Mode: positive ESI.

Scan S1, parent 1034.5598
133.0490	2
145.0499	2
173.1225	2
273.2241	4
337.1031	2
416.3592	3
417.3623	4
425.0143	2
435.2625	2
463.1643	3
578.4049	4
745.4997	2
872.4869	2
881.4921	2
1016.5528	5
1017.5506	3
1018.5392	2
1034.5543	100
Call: Ion formula C50H84NO21+; adduct and structure open. Estimated probability 1.00. RT 3.5 min.

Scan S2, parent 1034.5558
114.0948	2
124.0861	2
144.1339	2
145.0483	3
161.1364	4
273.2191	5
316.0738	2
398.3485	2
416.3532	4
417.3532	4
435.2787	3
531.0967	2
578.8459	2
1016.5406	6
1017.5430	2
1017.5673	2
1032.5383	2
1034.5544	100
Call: Neutral losses: H2O to 1016.5406. Tentatively Tomatine, CC1CCC2(NC1)OC1CC3C4CCC5CC(OC6OC(CO)C(OC7OC(CO)C(O)C(OC8OCC(O)C(O)C8O)C7OC7OC(CO)C(O)C(O)C7O)C(O)C6O)CCC5(C)C4CCC3(C)C1C2C or a related isomer (C50H83NO21, [M+H]+). RT 3.5 min.

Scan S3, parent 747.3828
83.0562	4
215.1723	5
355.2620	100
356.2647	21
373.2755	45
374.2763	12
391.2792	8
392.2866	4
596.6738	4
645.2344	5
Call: Ion formula C36H59O16+; adduct and structure open. Class: Steroids and steroid derivatives. A better scan would help confirm this. Estimated probability 0.95. RT 3.8 min.

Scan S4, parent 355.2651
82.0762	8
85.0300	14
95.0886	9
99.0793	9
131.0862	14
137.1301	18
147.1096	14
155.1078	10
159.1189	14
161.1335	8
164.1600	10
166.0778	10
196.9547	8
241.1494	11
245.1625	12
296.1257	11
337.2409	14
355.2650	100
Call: Tentative composition C24H35O2+. RT 4.0 min.

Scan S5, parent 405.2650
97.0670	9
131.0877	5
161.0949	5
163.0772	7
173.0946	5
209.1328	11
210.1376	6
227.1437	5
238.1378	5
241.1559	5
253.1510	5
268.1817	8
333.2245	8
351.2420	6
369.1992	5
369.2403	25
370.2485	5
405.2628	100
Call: Ion formula C24H37O5+; adduct and structure open. RT 4.1 min.

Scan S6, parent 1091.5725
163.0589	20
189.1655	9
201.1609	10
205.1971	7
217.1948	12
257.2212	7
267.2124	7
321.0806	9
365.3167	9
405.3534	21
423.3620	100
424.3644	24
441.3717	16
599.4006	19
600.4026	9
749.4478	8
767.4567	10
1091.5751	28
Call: [M+H]+ of C53H86O23; probably CC1(C)CC2C3=CCC4C5(C)CCC(OC6OC(C(=O)O)C(O)C(O)C6OC6OC(CO)C(O)C(O)C6OC6OC(CO)C(O)C(O)C6O)C(C)(CO)C5CCC4(C)C3(C)CCC2(C)CC1OC1OCC(O)C(O)C1O or a near isomer. Estimated probability 0.81. RT 3.8 min.
Ranked candidates for C53H86O23 [M+H]+: CC1(C)CC2C3=CCC4C5(C)CCC(OC6OC(C(=O)O)C(O)C(O)C6OC6OC(CO)C(O)C(O)C6OC6OC(CO)C(O)C(O)C6O)C(C)(CO)C5CCC4(C)C3(C)CCC2(C)CC1OC1OCC(O)C(O)C1O (16%); CC1(C)CCC2(CO)C(O)CC3(C)C(=CCC4C5(C)CCC(OC6OC(C(=O)O)C(O)C(OC7OCC(O)C(O)C7OC7OC(CO)C(O)C(O)C7O)C6OC6OC(CO)C(O)C(O)C6O)C(C)(C)C5CCC43C)C2C1 (5%); CC1(C)CC(OC2OCC(O)C(O)C2OC2OC(CO)C(O)C(O)C2O)C2(C)CCC3(C)C(=CCC4C5(C)CCC(OC6OC(C(=O)O)C(O)C(O)C6OC6OC(CO)C(O)C(O)C6O)C(C)(CO)C5CCC43C)C2C1 (in silico) (3%); none of these (76%)

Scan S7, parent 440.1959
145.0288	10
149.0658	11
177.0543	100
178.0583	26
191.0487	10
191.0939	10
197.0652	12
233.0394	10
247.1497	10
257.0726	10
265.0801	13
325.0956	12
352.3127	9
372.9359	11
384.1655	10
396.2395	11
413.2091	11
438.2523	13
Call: Tentative composition C21H30NO9+. A better scan would help confirm this. Estimated probability 0.70. RT 4.1 min.

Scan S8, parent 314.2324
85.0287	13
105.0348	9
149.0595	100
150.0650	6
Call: Ion formula C17H32NO4+; adduct and structure open. A better scan would help confirm this. Estimated probability 0.95. RT 4.0 min.

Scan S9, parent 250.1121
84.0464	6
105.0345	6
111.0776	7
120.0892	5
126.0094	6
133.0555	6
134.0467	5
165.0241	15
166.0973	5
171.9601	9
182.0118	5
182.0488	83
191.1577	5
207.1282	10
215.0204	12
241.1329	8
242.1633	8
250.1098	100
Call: Neutral losses: C5H8 to 182.0488. Tentative formulas, best first: C10H20NO4S+ (score 0.17, explains 38%). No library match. RT 3.8 min.

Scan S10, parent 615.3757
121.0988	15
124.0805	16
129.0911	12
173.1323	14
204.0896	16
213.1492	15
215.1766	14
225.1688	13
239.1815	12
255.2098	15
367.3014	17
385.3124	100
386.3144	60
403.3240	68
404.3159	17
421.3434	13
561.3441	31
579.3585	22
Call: Neutral losses: 3 H2O to 561.3441. Likely formula C32H54O11 ([M+H]+, ion C32H55O11+). Estimated probability 0.76. RT 4.1 min.

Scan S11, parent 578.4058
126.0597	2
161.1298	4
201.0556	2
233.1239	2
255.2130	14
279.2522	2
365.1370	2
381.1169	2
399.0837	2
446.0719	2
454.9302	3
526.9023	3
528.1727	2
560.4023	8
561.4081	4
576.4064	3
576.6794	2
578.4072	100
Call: Tentative composition C33H56NO7+. A better scan would help confirm this. RT 3.5 min.

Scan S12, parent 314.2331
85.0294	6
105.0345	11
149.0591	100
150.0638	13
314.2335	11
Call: Ion formula C17H32NO4+; adduct and structure open. A better scan would help confirm this. Estimated probability 0.92. RT 4.0 min.

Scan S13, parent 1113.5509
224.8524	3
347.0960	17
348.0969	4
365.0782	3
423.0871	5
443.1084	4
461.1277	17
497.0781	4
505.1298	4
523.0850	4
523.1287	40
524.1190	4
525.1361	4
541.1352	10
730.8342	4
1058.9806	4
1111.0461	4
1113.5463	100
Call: Likely formula C53H86O23 ([M+Na]+, ion C53H86NaO23+). RT 3.8 min.

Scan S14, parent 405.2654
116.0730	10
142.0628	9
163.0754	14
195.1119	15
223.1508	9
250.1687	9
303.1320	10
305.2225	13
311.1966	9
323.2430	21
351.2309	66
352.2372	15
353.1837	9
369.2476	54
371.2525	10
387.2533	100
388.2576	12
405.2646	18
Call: Neutral losses: H2O to 387.2533, 3 H2O to 351.2309. Likely formula C24H36O5 ([M+H]+, ion C24H37O5+). Class: Steroids and steroid derivatives. Estimated probability 0.81. RT 4.0 min.

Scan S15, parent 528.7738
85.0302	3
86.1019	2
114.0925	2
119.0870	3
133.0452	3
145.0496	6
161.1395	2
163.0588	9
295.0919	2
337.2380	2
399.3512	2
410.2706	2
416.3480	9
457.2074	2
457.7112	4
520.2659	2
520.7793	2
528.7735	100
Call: Small ions: 161.1395 C6H17N4O+, 119.0870 C9H11+, 114.0925 C6H12NO+. No confident formula. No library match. RT 3.5 min.

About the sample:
Species: Homo sapiens
Acquired on: impact
Preparation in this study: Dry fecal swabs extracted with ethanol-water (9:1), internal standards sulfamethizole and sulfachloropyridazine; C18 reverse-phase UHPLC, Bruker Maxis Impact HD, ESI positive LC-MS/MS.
Run details: material: feces; clinical group: healthy; extract: ethanol-water (9:1); time: day 6; method: C18 reverse phase, ESI positive, Maxis Impact HD
Data set: Malawi Legume Study
